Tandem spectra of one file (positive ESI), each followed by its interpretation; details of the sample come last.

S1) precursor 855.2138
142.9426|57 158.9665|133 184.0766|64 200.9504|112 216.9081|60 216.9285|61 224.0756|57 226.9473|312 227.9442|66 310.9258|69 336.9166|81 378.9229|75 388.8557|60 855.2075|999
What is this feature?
Best ion formula, uncertain: C42H40NaO18+. This scan alone may not settle the call. Retention time: 9.3 min.

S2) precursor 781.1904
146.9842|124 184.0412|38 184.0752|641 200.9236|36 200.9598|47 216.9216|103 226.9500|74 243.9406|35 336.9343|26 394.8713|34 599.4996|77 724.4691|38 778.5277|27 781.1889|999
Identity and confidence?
Likely siloxane background ion. This scan alone may not settle the call. Retention time: 8.9 min.

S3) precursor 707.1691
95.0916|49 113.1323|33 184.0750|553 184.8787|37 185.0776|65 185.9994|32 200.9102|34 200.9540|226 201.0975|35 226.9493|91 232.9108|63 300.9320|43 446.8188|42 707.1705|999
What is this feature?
Likely siloxane background ion. This scan alone may not settle the call. Retention time: 8.6 min.

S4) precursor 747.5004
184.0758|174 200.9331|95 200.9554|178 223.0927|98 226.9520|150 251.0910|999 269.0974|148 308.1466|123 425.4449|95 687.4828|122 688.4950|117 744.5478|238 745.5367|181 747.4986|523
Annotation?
Precursor loses C2H4O2 to 687.4828. Retention time: 9.2 min.

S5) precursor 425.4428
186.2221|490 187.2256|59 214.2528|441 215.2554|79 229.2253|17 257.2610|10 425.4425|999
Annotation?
Ranked ion formulas (unconfirmed): C27H57N2O+ (score 0.23, explains 64%). Retention time: 9.1 min.

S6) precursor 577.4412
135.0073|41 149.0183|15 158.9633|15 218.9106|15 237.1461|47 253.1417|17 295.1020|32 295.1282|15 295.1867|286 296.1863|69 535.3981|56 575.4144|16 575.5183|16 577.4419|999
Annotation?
Ranked ion formulas (unconfirmed): C30H61N2O8+ (score 0.13, explains 81%). Precursor loses C3H6 to 535.3981. Retention time: 9.1 min.

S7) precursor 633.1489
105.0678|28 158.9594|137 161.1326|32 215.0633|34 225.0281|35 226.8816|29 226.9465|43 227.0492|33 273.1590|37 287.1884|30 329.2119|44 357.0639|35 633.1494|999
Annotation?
Likely siloxane background ion. This scan alone may not settle the call. Retention time: 8.1 min.

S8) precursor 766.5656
135.0028|79 146.9833|249 [C4H4O4P+] 158.9668|61 184.0734|999 [C5H15NO4P+] 185.0845|60 200.9511|194 226.9499|274 330.2581|90 337.2765|90 623.4838|97 [C37H68O5P+] 623.5104|104 707.4796|125 707.5125|162 766.5731|72 [C44H81NO7P+ (precursor)]
Identity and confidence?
Best ion formula, uncertain: C44H81NO7P+. This scan alone may not settle the call. Retention time: 8.8 min.

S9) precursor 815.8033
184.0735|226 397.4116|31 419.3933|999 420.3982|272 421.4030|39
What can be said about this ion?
Best ion formula, uncertain: C50H104N4NaO2+. Another ion of the same compound would help confirm this. Retention time: 8.7 min.

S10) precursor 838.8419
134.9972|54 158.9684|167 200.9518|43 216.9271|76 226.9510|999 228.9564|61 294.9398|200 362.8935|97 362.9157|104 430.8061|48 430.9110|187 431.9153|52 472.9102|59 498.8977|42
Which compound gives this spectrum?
Probably not a sample metabolite as such: salt cluster ion, C12H8O20F6Na11+. This scan alone may not settle the call. Retention time: 9.7 min.

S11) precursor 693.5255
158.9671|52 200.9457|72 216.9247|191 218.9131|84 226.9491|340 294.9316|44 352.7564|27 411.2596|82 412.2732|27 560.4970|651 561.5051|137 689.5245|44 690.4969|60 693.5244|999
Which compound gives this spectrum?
Likely inorganic or metal-containing ion. This scan alone may not settle the call. Retention time: 9.4 min.

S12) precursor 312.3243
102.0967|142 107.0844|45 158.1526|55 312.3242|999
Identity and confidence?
Composition C20H42NO+; not identified further. This scan alone may not settle the call. Retention time: 8.2 min.

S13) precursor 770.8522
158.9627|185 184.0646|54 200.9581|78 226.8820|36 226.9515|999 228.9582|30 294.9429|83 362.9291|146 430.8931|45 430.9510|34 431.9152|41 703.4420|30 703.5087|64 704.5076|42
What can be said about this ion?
Probably not a sample metabolite as such: salt cluster ion, C11H7O18F6Na10+. Retention time: 9.7 min.

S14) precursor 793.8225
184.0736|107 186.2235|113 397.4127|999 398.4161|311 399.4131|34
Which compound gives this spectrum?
Best ion formula, uncertain: C50H105N4O2+. Another ion of the same compound would help confirm this. Retention time: 8.7 min.

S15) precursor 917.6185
415.1743|999 [C23H27O7+] 416.1791|241 471.2390|742 [C27H35O7+] 472.2373|255 [C34H32O2+•] 527.3002|667 [C31H43O7+] 528.2984|219 563.2202|162 581.2365|200 [C32H37O10+] 582.2476|81 619.2903|163 [C36H43O9+] 675.3582|100 [C40H51O9+] 676.3442|77 731.4047|98 732.4173|78
Annotation?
[M+H]+ of C56H84O10; best candidate, uncertain: CC(C)(C)c1cc(CCC(=O)OCC(CO)(COC(=O)CCc2cc(C(C)(C)C)c(O)c(C(C)(C)C)c2)COC(=O)CCc2cc(C(C)(C)C)c(O)c(C(C)(C)C)c2)cc(C(C)(C)C)c1O. This scan alone may not settle the call. Retention time: 8.6 min.
Ranked candidates for C56H84O10 [M+H]+: CC(C)(C)c1cc(CCC(=O)OCC(CO)(COC(=O)CCc2cc(C(C)(C)C)c(O)c(C(C)(C)C)c2)COC(=O)CCc2cc(C(C)(C)C)c(O)c(C(C)(C)C)c2)cc(C(C)(C)C)c1O 0.56; something else 0.44

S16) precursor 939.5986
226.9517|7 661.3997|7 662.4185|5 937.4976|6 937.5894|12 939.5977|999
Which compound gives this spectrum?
Best ion formula, uncertain: C51H88O13P+. This scan alone may not settle the call. Retention time: 8.6 min.

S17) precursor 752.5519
97.1059|67 146.9870|86 173.0168|70 184.0744|999 [C5H15NO4P+] 184.8910|75 185.0818|84 [C9H13O4+] 185.1269|62 200.9314|97 216.9212|119 219.2059|70 226.9397|79 342.8754|62 570.5455|79 [C35H72NO4+] 611.5356|191
Best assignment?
Best ion formula, uncertain: C43H79NO7P+. Retention time: 8.5 min.

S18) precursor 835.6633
146.9854|267 [C4H4O4P+] 184.0736|999 [C5H15NO4P+] 185.0767|113 200.9573|88 226.9520|251 362.9324|99 650.5350|143 652.5918|345 653.6062|114 654.5866|118 776.5891|208 777.5790|87 778.6160|175 [C46H85NO6P+] 832.5838|97
Which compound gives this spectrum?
Best ion formula, uncertain: C49H92N2O6P+. Retention time: 8.5 min.

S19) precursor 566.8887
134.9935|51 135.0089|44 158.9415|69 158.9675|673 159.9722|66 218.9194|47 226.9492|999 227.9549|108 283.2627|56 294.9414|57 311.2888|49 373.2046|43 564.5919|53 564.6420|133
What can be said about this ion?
Likely inorganic or metal-containing ion. Retention time: 9.3 min.

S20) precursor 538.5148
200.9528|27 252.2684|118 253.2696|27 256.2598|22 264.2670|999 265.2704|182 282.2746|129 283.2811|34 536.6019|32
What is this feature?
Composition C34H68NO3+; not identified further. This scan alone may not settle the call. Retention time: 9.4 min.

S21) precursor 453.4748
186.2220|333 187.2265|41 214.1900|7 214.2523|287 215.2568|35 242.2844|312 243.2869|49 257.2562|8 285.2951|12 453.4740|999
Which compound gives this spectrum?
Ranked ion formulas (unconfirmed): C29H61N2O+ (score 0.38, explains 65%). Retention time: 9.5 min.

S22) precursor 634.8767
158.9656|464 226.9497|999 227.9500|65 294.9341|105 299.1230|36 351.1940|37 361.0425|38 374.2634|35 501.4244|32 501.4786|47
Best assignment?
Likely inorganic or metal-containing ion. Retention time: 9.6 min.

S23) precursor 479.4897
111.1189|70 186.2233|703 [C12H28N+] 187.2212|68 198.2192|37 216.9213|32 229.2270|86 [C13H29N2O+] 268.2325|36 268.2995|999 [C18H38N+] 269.2619|43 269.3001|178 270.3085|37 276.1758|26 476.4908|35 479.4918|842 [C31H63N2O+ (precursor)]
Which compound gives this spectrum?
Ion C31H63N2O+, likely [M+H]+ of C31H62N2O; structure open. This scan alone may not settle the call. Retention time: 9.7 min.
Ranked candidates for C31H62N2O [M+H]+: CCCCCCCCC=CCCCCCCCCNC(=O)NCCCCCCCCCCCC (in silico) 0.17; something else 0.83

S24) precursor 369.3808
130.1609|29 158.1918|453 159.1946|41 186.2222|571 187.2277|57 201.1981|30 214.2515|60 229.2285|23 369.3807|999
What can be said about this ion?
Ranked ion formulas (unconfirmed): C23H49N2O+ (score 0.30, explains 61%). Low-mass fragments fit 158.1918 C10H24N+. Retention time: 8.2 min.

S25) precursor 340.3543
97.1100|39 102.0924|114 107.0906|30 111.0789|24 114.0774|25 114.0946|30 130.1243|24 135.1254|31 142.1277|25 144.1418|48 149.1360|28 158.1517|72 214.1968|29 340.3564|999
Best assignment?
Best ion formula, uncertain: C22H46NO+. This scan alone may not settle the call. Retention time: 8.8 min.

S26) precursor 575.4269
158.9678|34 176.0770|21 200.9487|42 216.9215|26 226.9474|26 244.9794|20 252.8817|17 351.1752|111 373.2357|25 [C21H34NaO4+] 463.2087|58 463.3013|375 [C25H44NaO6+] 464.3071|120 465.3040|37 575.4253|999 [C33H60NaO6+ (precursor)]
Best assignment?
Best ion formula, uncertain: C33H60NaO6+. This scan alone may not settle the call. Retention time: 9.3 min.
Ranked candidates for C33H60O6 [M+Na]+: tris(2-ethylhexyl) cyclohexane-1,2,4-tricarboxylate, CCCCC(CC)COC(=O)C1CCC(C(=O)OCC(CC)CCCC)C(C(=O)OCC(CC)CCCC)C1 0.09; tris(2-ethylhexyl) cyclohexane-1,3,5-tricarboxylate, CCCCC(CC)COC(=O)C1CC(C(=O)OCC(CC)CCCC)CC(C(=O)OCC(CC)CCCC)C1 0.04; tris(6-methylheptyl) cyclohexane-1,2,4-tricarboxylate, CC(C)CCCCCOC(=O)C1CCC(C(=O)OCCCCCC(C)C)C(C(=O)OCCCCCC(C)C)C1 0.04; tris(6-methylheptyl) cyclohexane-1,3,5-tricarboxylate, CC(C)CCCCCOC(=O)C1CC(C(=O)OCCCCCC(C)C)CC(C(=O)OCCCCCC(C)C)C1 0.03; tris(2-ethylhexyl) cyclohexane-1,2,3-tricarboxylate, CCCCC(CC)COC(=O)C1CCCC(C(=O)OCC(CC)CCCC)C1C(=O)OCC(CC)CCCC 0.03; something else 0.77

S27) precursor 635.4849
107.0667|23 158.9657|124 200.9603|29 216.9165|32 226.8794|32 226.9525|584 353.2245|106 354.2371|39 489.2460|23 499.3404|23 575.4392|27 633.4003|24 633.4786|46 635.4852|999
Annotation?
Best ion formula, uncertain: C36H68NaO7+. This scan alone may not settle the call. Retention time: 9.3 min.

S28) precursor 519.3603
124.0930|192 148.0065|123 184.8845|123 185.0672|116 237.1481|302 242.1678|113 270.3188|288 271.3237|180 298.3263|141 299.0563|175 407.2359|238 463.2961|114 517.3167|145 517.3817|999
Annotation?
Best ion formula, uncertain: C29H52NaO6+. This scan alone may not settle the call. Some main peaks are unassigned, so the spectrum may be mixed. Retention time: 8.7 min.

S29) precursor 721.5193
117.9650|55 125.0065|56 174.9565|66 184.0731|999 [C5H15NO4P+] 200.9509|54 226.9487|104 242.9282|60 310.9133|69 320.8538|79 336.9339|79 441.2921|58 [C23H42N2O4P+] 491.3274|52 719.4756|80 721.5273|252 [C41H74N2O6P+ (precursor)]
Annotation?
Ion C41H74N2O6P+, likely [M+H]+ of C41H73N2O6P; structure open. This scan alone may not settle the call. Retention time: 8.5 min.

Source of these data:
Source given for the study: animalia
MS platform: maXis
Preparation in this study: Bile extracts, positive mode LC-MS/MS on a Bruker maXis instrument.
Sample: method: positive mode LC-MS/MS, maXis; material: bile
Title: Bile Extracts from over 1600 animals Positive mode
Tags: Bile Acids, Animals, Bile Salts
